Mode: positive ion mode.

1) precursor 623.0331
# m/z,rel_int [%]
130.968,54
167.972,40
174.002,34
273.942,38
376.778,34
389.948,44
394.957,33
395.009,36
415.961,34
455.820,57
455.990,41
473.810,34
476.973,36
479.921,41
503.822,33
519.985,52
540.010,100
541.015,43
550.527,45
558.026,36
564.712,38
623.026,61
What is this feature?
Precursor loses C6H10O4 to 476.973. Elutes at 1.1 min.

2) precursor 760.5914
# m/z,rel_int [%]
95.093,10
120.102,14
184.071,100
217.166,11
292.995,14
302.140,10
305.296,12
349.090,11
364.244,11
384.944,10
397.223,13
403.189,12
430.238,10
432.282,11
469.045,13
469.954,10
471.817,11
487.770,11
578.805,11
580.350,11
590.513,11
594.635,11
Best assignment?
Ion formula probably C42H83NO8P+. A better scan would help confirm this. Elutes at 7.1 min.

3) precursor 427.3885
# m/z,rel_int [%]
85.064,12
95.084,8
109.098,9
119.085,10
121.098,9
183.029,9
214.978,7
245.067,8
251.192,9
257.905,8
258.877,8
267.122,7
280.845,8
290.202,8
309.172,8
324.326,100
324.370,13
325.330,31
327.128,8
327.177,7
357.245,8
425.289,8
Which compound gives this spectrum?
Likely formula C25H50N2O3 ([M+H]+, ion C25H51N2O3+). Confidence 0.74. Elutes at 7.3 min.
Peak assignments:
85.064 = C5H9O+
119.085 = C9H11+
121.098 = C4H13N2O2+
324.326 = C21H42NO+
Possible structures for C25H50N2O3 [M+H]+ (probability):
carboxymethyl-dimethyl-[3-(octadecanoylamino)propyl]azanium, CCCCCCCCCCCCCCCCCC(=O)NCCC[N+](C)(C)CC(=O)[O-], p=45%
CC(C)CCCCCCCCCCCCCCC(=O)NCCC[N+](C)(C)CC(=O)[O-], p=8%
none of these, p=47%

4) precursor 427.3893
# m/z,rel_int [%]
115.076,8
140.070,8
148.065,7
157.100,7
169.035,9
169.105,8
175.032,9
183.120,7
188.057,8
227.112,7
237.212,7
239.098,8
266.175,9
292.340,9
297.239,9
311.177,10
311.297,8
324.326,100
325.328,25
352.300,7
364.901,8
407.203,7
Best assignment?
Ion formula probably C25H51N2O3+. A better scan would help confirm this. Confidence 0.66. Elutes at 7.7 min.
Peak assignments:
115.076 = C6H11O2+
140.070 = C7H10NO2+
324.326 = C21H42NO+
Possible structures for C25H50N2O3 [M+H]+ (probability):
carboxymethyl-dimethyl-[3-(octadecanoylamino)propyl]azanium, CCCCCCCCCCCCCCCCCC(=O)NCCC[N+](C)(C)CC(=O)[O-], p=28%
CC(C)CCCCCCCCCCCCCCC(=O)NCCC[N+](C)(C)CC(=O)[O-], p=7%
none of these, p=65%

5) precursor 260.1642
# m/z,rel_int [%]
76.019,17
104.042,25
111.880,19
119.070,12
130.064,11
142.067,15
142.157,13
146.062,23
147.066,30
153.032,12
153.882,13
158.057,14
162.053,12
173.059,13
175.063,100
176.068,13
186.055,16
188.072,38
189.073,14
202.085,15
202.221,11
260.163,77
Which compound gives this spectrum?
Tentatively 2-heptyl-3-hydroxy-4(1H)-Quinolone, CCCCCCCc1nc2ccccc2c(O)c1O or a related isomer (C16H21NO2, [M+H]+). Elutes at 7.9 min.

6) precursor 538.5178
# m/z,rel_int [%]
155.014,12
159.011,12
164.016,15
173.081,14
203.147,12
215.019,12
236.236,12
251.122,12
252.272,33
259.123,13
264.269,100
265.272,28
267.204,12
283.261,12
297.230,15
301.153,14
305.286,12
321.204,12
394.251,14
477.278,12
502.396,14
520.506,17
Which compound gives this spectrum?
Likely formula C34H67NO3 ([M+H]+, ion C34H68NO3+). Much of the strong signal is not assigned to this ion. Elutes at 7.9 min.

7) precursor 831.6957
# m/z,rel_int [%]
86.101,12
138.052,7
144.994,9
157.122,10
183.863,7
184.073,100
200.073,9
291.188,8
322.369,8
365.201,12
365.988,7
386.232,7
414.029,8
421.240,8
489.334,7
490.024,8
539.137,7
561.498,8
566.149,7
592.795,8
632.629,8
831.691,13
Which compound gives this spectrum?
Ion formula probably C47H96N2O7P+. Elutes at 8.1 min.
Peak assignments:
157.122 = C9H17O2+
184.073 = C5H15NO4P+
489.334 = C26H50O6P+
561.498 = C33H70O4P+
831.691 = precursor

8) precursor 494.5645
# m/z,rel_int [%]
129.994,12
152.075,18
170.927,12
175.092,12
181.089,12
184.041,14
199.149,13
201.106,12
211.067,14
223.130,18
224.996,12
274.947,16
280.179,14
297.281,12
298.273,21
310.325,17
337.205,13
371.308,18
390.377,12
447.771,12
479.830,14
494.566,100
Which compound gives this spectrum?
Ion formula probably C34H72N+. A better scan would help confirm this. Much of the strong signal is not assigned to this ion. Elutes at 8.7 min.

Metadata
Source: Pseudomonas aeruginosa
MS platform: maXis
Sample: strain: PACF09; treatment: bicarbonate
Study: Bicarbonate and Pseudomonas 3D
